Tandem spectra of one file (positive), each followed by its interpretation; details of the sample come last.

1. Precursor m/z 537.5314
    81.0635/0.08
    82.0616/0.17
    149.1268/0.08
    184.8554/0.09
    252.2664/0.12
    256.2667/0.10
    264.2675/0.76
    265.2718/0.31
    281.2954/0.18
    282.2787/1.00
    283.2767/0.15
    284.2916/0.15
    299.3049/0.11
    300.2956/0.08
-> C34H69N2O2+; most likely C34H68N2O2 as [M+H]+. No structure assigned. This scan alone may not settle the call. (p = 0.71). Elutes at 7.6 min.
Peak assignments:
- 149.1268 C6H17N2O2+
- 252.2664 C17H34N+
- 264.2675 C18H34N+
- 282.2787 C18H36NO+
- 299.3049 C18H39N2O+
Candidates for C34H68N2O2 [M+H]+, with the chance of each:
- N-[2-(hexadecanoylamino)ethyl]hexadecanamide, CCCCCCCCCCCCCCCC(=O)NCCNC(=O)CCCCCCCCCCCCCCC 0.15
- 2-hexyl-N-[2-(2-hexyldecanoylamino)ethyl]decanamide, CCCCCCCCC(CCCCCC)C(=O)NCCNC(=O)C(CCCCCC)CCCCCCCC 0.03
- not listed 0.82

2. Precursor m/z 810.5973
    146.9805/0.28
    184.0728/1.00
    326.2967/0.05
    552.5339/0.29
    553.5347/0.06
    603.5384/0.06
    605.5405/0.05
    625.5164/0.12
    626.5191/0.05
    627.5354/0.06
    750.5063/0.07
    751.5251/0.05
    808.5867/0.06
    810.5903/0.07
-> Likely the lipid PC 38:4 (C46H84NO8P, [M+H]+). (p = 0.84). Elutes at 5.7 min.
Peak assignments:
- 184.0728 C5H15NO4P+
- 552.5339 C35H70NO3+
- 751.5251 C43H76O8P+
- 810.5903 precursor

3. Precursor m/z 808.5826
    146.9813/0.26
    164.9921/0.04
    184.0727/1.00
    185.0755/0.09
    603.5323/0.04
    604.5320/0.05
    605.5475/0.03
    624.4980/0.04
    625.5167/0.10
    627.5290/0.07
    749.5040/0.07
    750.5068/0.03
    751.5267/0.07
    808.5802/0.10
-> Composition C44H84NNaO8P+; not identified further. Likely class: Glycerophospholipids. This scan alone may not settle the call. (p = 0.90). Elutes at 6.1 min.
Peak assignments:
- 146.9813 C2H5NaO4P+
- 749.5040 C41H75NaO8P+
- 808.5802 precursor

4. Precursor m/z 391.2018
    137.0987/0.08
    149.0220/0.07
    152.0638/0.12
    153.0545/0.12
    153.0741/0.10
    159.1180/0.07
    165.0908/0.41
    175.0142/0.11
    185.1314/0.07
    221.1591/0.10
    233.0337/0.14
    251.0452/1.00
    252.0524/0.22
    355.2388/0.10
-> [M+H]+ of C22H31O4P; a weak lead is Isodecyl diphenyl phosphate, CC(C)CCCCCCCOP(=O)(Oc1ccccc1)Oc1ccccc1 or something close to it. Likely class: Organic phosphoric acids and derivatives. (p = 0.68). Elutes at 5.8 min.
Peak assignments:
- 175.0142 C6H8O4P+
- 185.1314 C14H17+
- 251.0452 C12H12O4P+
- 252.0524 C12H13O4P+•
Candidates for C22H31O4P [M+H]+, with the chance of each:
- Isodecyl diphenyl phosphate, CC(C)CCCCCCCOP(=O)(Oc1ccccc1)Oc1ccccc1 0.47
- decyl diphenyl phosphate, CCCCCCCCCCOP(=O)(Oc1ccccc1)Oc1ccccc1 0.18
- 3,7-dimethyloctyl diphenyl phosphate, CC(C)CCCC(C)CCOP(=O)(Oc1ccccc1)Oc1ccccc1 0.05
- not listed 0.30

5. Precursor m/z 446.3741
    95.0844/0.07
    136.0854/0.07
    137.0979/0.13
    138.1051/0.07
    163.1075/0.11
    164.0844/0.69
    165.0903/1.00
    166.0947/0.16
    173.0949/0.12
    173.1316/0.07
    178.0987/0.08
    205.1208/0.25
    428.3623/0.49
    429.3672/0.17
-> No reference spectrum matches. Formula: undetermined. Precursor loses H2O to 428.3623. Fragments with one fitting formula: 173.1316 C13H17+, 136.0854 C7H10N3+, 95.0844 C7H11+. Elutes at 6.6 min.

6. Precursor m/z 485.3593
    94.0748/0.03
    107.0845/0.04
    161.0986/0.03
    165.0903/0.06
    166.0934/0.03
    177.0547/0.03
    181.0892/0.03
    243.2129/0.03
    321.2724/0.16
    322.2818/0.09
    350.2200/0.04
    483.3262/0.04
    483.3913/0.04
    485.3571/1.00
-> Ion formula probably C29H50NaO4+. Another ion of the same compound would help confirm this. Elutes at 5.5 min.

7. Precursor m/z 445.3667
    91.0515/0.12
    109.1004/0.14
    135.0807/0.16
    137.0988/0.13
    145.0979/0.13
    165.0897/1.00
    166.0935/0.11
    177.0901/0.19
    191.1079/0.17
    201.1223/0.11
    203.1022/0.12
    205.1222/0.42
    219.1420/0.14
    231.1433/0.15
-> Ion formula probably C29H49O3+. Likely class: Prenol lipids. (p = 0.86). Elutes at 6.1 min.
Peak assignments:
- 109.1004 C8H13+
- 135.0807 C9H11O+
- 165.0897 C10H13O2+
- 177.0901 C11H13O2+
- 205.1222 C13H17O2+

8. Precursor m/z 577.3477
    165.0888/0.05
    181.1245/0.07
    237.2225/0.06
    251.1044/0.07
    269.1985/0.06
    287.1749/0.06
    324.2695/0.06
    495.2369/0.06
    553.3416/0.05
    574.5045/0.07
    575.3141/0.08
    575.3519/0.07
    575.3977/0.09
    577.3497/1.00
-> Ion formula probably C34H50NaO6+. Another ion of the same compound would help confirm this. Elutes at 6.4 min.

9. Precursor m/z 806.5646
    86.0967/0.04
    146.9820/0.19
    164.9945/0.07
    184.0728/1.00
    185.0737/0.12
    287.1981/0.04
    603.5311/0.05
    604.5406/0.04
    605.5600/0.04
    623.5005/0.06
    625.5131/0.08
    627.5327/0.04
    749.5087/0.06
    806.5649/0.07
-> C46H81NO8P+; most likely C46H80NO8P as [M+H]+. No structure assigned. This scan alone may not settle the call. (p = 0.83). Elutes at 5.8 min.
Peak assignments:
- 86.0967 C5H12N+
- 164.9945 C4H6O5P+
- 184.0728 C5H15NO4P+
- 287.1981 C19H27O2+
- 603.5311 C39H71O4+
- 627.5327 C41H71O4+
- 749.5087 C43H74O8P+
- 806.5649 precursor

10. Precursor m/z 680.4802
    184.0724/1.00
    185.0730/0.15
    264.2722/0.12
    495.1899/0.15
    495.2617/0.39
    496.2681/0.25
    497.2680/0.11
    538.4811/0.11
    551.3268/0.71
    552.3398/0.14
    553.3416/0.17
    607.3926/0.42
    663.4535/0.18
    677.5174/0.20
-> Ion formula probably C42H67NO4P+. Likely class: Organic phosphoric acids and derivatives. This scan alone may not settle the call. (p = 0.84). Elutes at 6.7 min.
Peak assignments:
- 184.0724 C5H15NO4P+
- 495.2617 C30H40O4P+
- 551.3268 C34H48O4P+
- 553.3416 C34H50O4P+
- 663.4535 C42H64O4P+

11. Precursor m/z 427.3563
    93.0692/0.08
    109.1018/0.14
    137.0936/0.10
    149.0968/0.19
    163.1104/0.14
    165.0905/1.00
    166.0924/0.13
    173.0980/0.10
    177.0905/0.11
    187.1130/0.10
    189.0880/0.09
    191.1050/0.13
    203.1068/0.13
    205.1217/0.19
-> C29H47O2+; most likely C29H46O2 as [M+H]+. No structure assigned. Likely class: Prenol lipids. (p = 0.76). Elutes at 5.8 min.
Peak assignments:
- 93.0692 C7H9+
- 163.1104 C11H15O+
- 165.0905 C10H13O2+
- 177.0905 C11H13O2+
- 191.1050 C12H15O2+
- 205.1217 C13H17O2+

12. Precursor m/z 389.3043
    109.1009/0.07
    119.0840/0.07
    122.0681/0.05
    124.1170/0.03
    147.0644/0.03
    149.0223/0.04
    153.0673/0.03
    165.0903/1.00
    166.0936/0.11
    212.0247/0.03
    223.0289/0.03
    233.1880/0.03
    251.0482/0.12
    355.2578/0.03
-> C25H41O3+; most likely C25H40O3 as [M+H]+. No structure assigned. Likely class: Benzopyrans. This scan alone may not settle the call. (p = 0.84). Elutes at 5.7 min.
Peak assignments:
- 109.1009 C8H13+
- 119.0840 C9H11+
- 149.0223 C8H5O3+
- 165.0903 C10H13O2+
Candidates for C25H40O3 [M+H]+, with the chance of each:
- CC(=O)C(C)CCCC(C)CCCC1(C)CCc2c(C)c(O)c(C)c(C)c2O1 0.36
- CCCCCCCCCCC1(C)CCc2c(C)c(OC(C)=O)c(C)c(C)c2O1 0.04
- not listed 0.60

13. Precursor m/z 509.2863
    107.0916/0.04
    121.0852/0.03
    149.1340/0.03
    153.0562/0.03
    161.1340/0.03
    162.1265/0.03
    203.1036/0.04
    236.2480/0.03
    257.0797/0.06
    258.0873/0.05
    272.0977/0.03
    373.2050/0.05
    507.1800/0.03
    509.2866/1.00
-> Ion formula probably C29H42NaO6+. This scan alone may not settle the call. Elutes at 5.4 min.

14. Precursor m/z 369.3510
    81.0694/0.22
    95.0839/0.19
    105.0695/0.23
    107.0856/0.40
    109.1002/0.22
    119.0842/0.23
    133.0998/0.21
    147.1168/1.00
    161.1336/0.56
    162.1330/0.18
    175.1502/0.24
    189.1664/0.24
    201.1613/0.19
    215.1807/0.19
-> [M+H-2H2O]+ of C27H48O2; a weak lead is 5beta-cholestane-3alpha,7alpha-diol, CC(C)CCCC(C)C1CCC2C3C(O)CC4CC(O)CCC4(C)C3CCC12C or something close to it. Likely class: Steroids and steroid derivatives. (p = 0.51). Elutes at 6.2 min.
Peak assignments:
- 81.0694 C6H9+
- 105.0695 C8H9+
- 107.0856 C8H11+
- 109.1002 C8H13+
- 119.0842 C9H11+
- 133.0998 C10H13+
- 147.1168 C11H15+
Candidates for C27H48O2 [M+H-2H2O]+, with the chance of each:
- 5-beta-cholestan-3-beta,6-beta-diol, CC(C)CCCC(C)C1CCC2C3CC(O)C4CC(O)CCC4(C)C3CCC12C 0.13
- CC(C)CCCC(C)C1CCC2C3CCC4CC(O)CC(O)C4(C)C3CCC12C 0.06
- 5beta-cholestane-3alpha,7alpha-diol, CC(C)CCCC(C)C1CCC2C3C(O)CC4CC(O)CCC4(C)C3CCC12C 0.05
- 5alpha-Hydroxycholesterol, CC(C)CCCC(C)C1CCC2C3CCC4(O)CC(O)CCC4(C)C3CCC12C 0.05
- not listed 0.71

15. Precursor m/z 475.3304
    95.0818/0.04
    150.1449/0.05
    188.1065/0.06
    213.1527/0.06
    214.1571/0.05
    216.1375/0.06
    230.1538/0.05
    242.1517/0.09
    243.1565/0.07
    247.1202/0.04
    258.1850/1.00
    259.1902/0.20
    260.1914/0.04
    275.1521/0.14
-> Ion formula probably C31H43N2O2+. (p = 0.75). Elutes at 6.7 min.
Peak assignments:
- 188.1065 C12H14NO+
- 214.1571 C15H20N+
- 216.1375 C14H18NO+
- 230.1538 C15H20NO+
- 242.1517 C16H20NO+
- 258.1850 C17H24NO+
- 275.1521 C19H19N2+
Candidates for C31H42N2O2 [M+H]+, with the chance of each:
- CC(CC1CC(c2ccccc2)C(C(=O)C(C)(C)C)CN1)C(=O)C1CNCCC1c1ccccc1 0.08
- CCCC1CN(CC(=O)c2cc(C(C)(C)C)c(O)c(C(C)(C)C)c2)C(=N)C1=Cc1ccc(C)cc1 0.06
- not listed 0.86

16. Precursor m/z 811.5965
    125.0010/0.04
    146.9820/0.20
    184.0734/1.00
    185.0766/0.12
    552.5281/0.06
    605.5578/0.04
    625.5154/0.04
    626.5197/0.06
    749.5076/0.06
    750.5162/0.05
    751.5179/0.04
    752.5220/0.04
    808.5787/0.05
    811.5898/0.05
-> Ion formula probably C44H86NNaO8P+. Likely class: Glycerophospholipids. The selected precursor is its M+1 isotope peak. (p = 0.69). Elutes at 6.1 min.

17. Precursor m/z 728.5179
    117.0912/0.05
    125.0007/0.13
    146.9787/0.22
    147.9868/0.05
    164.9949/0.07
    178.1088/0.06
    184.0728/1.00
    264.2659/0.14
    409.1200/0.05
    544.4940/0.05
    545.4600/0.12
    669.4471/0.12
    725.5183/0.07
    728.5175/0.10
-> A weak lead: PC 32:3, C40H74NO8P, [M+H]+. (p = 0.66). Elutes at 6.4 min.
Peak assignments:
- 117.0912 C6H13O2+
- 184.0728 C5H15NO4P+
- 264.2659 C18H34N+
- 669.4471 C37H66O8P+
- 728.5175 precursor

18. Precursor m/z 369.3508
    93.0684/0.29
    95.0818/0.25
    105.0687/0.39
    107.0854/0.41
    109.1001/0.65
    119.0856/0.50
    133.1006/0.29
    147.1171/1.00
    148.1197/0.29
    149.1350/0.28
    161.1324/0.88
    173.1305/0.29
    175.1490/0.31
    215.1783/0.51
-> [M+H-2H2O]+ of C27H48O2; a weak lead is 5beta-cholestane-3alpha,7alpha-diol, CC(C)CCCC(C)C1CCC2C3C(O)CC4CC(O)CCC4(C)C3CCC12C or something close to it. Likely class: Steroids and steroid derivatives. (p = 0.51). Elutes at 6.7 min.
Peak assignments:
- 105.0687 C8H9+
- 107.0854 C8H11+
- 109.1001 C8H13+
- 119.0856 C9H11+
- 133.1006 C10H13+
- 147.1171 C11H15+
- 161.1324 C12H17+
- 215.1783 C16H23+
Candidates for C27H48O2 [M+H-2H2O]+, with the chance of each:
- 5-beta-cholestan-3-beta,6-beta-diol, CC(C)CCCC(C)C1CCC2C3CC(O)C4CC(O)CCC4(C)C3CCC12C 0.13
- CC(C)CCCC(C)C1CCC2C3CCC4CC(O)CC(O)C4(C)C3CCC12C 0.06
- 5beta-cholestane-3alpha,7alpha-diol, CC(C)CCCC(C)C1CCC2C3C(O)CC4CC(O)CCC4(C)C3CCC12C 0.05
- 5alpha-Hydroxycholesterol, CC(C)CCCC(C)C1CCC2C3CCC4(O)CC(O)CCC4(C)C3CCC12C 0.05
- not listed 0.71

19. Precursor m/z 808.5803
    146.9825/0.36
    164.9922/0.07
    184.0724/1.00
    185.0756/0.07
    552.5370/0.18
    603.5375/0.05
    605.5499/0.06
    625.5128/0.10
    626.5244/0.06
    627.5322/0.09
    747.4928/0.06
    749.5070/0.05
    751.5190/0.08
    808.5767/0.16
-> Likely the lipid PC 38:5 (C46H82NO8P, [M+H]+). (p = 0.76). Elutes at 5.5 min.
Peak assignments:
- 146.9825 C4H4O4P+
- 184.0724 C5H15NO4P+
- 627.5322 C41H71O4+
- 749.5070 C43H74O8P+

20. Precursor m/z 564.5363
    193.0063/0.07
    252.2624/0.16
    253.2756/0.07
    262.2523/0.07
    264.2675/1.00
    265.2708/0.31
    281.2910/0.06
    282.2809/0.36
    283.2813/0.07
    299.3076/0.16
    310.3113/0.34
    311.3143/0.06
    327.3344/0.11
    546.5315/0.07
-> Composition C36H70NO3+; not identified further. This scan alone may not settle the call. Elutes at 7.3 min.

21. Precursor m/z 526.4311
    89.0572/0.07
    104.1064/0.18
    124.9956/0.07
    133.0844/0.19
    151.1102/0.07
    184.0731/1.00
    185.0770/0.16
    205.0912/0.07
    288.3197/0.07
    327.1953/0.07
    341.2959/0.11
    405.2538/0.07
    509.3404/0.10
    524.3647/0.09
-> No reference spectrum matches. Formula: undetermined. Fragments with one fitting formula: 104.1064 C5H14NO+. Often a marker: 104.1064 (choline); isomers are possible. Elutes at 4.9 min.

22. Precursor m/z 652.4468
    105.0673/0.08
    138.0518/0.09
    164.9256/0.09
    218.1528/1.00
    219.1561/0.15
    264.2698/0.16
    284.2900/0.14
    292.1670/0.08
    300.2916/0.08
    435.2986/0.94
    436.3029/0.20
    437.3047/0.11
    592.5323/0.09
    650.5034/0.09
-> Ion formula probably C42H58N3O3+. (p = 0.52). Elutes at 7.0 min.
Peak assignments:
- 218.1528 C14H20NO+
- 292.1670 C20H22NO+
- 435.2986 C28H39N2O2+

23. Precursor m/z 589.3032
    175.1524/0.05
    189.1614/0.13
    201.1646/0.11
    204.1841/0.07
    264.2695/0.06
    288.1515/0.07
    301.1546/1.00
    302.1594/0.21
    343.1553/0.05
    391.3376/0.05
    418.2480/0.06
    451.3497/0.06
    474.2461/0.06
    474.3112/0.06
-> C33H41N4O6+; most likely C33H40N4O6 as [M+H]+. No structure assigned. Likely class: Tetrapyrroles and derivatives. This scan alone may not settle the call. (p = 0.70). Elutes at 6.8 min.
Peak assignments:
- 301.1546 C17H21N2O3+
- 418.2480 C26H32N3O2+
- 474.3112 C30H40N3O2+
Candidates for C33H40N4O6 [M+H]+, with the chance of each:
- CCC1=C(C)C(=Cc2[nH]c(Cc3[nH]c(C=C4NC(=O)C(C)=C4CC)c(C)c3CCC(=O)O)c(CCC(=O)O)c2C)NC1=O 0.25
- CCC1=C(C)C(Cc2[nH]c(Cc3[nH]c(CC4=NC(=O)C(C)=C4CC)c(C)c3CCC(=O)O)c(CCC(=O)O)c2C)=NC1=O 0.04
- not listed 0.71

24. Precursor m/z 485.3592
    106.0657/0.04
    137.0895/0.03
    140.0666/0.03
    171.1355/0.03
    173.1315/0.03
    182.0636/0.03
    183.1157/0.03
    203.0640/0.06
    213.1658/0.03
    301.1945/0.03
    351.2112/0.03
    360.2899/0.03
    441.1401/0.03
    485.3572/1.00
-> Composition C29H50NaO4+; not identified further. Another ion of the same compound would help confirm this. Elutes at 6.0 min.

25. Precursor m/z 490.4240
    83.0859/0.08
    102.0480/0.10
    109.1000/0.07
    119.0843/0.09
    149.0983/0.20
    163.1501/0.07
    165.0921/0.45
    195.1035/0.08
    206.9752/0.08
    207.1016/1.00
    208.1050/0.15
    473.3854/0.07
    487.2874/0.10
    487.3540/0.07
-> [M+NH4]+ of C31H52O3; a weak lead is alpha-TOCHOPHERYL ACETATE, CC(=O)Oc1c(C)c(C)c2c(c1C)CCC(C)(CCCC(C)CCCC(C)CCCC(C)C)O2 or something close to it. Likely class: Prenol lipids. This scan alone may not settle the call. (p = 0.54). Elutes at 7.5 min.
Peak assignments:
- 83.0859 C6H11+
- 109.1000 C8H13+
- 119.0843 C9H11+
- 207.1016 C12H15O3+
Candidates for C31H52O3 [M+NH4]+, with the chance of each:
- alpha-TOCHOPHERYL ACETATE, CC(=O)Oc1c(C)c(C)c2c(c1C)CCC(C)(CCCC(C)CCCC(C)CCCC(C)C)O2 0.54
- CCC(C)CCCC(C)CCCC(C)CCC1(C)CCc2c(C)c(OC(C)=O)c(C)c(C)c2O1 0.03
- CC(=O)Oc1c(C)c(C)c2c(c1C)CCC(C)(CCCCC(C)CCCC(C)CCC(C)C)O2 0.03
- not listed 0.40

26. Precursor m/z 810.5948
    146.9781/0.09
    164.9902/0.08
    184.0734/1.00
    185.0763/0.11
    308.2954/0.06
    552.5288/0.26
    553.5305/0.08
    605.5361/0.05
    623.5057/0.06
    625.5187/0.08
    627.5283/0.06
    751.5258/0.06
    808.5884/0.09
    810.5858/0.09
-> Ion formula probably C44H86NNaO8P+. (p = 0.56). Elutes at 5.1 min.
Peak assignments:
- 625.5187 C41H69O4+
- 627.5283 C39H72NaO4+
- 810.5858 precursor

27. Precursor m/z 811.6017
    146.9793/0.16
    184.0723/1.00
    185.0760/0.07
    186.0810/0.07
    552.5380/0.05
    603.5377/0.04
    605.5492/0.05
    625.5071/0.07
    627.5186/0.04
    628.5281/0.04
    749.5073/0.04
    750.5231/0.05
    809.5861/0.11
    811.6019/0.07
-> Likely the lipid PC 38:4 (C46H84NO8P, [M+H]+). The selected precursor is its M+1 isotope peak. (p = 0.77). Elutes at 6.5 min.

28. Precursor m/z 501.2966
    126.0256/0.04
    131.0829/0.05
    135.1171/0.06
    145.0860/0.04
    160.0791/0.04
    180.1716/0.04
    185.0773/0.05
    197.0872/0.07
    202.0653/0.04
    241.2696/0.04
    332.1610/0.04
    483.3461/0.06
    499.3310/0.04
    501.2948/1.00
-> Ion formula probably C31H42NaO4+. Another ion of the same compound would help confirm this. Elutes at 5.5 min.

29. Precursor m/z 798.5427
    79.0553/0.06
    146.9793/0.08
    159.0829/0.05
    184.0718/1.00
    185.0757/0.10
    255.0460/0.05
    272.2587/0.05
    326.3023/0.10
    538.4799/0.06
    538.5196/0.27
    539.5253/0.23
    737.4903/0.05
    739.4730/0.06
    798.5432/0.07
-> Ion formula probably C47H77NO7P+. Elutes at 5.2 min.
Peak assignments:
- 184.0718 C5H15NO4P+
- 326.3023 C20H40NO2+
- 538.4799 C33H64NO4+
- 538.5196 C34H68NO3+
- 737.4903 C45H70O6P+
- 798.5432 precursor

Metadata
Sample origin: Mus musculus
Instrument: impact
Sample: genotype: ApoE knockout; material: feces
Project: ApoE-Knockout Mice Hypoxia Antibiotics
Tags: Fecal, Mouse, Hypoxia
